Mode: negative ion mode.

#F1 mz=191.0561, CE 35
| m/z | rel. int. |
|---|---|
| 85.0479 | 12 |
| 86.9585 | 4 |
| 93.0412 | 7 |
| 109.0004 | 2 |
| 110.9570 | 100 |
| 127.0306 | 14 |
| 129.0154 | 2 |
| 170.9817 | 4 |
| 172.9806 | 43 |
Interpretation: Best ion formula, uncertain: C7H11O6-. This scan alone may not settle the call. Some main peaks are unassigned, so the spectrum may be mixed. The spectrum may be mixed. RT 17.8 min.

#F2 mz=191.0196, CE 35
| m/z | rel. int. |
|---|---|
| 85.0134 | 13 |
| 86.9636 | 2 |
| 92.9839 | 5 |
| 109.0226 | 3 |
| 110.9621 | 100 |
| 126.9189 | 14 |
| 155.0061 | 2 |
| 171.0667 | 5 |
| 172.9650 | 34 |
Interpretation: Reads as inorganic or metal-containing ion. The spectrum may be mixed. RT 17.8 min.

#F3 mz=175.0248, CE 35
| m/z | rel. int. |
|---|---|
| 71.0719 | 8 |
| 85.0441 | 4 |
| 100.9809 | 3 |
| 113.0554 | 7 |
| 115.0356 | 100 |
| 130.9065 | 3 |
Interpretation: Best ion formula, uncertain: C6H7O6-. This scan alone may not settle the call. Some main peaks are unassigned, so the spectrum may be mixed. The spectrum may be mixed. RT 18.0 min.

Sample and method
Listed for the study as a whole: Petroselinum crispum, blank sample
Acquired on: LTQ-FT (Thermo Fisher Scientific)
Sample: treatment: greenhouse grown; tissue: shoot; organism: Petroselinum crispum; cultivar: Paramount
Data set: LC-MS analysis of parsley
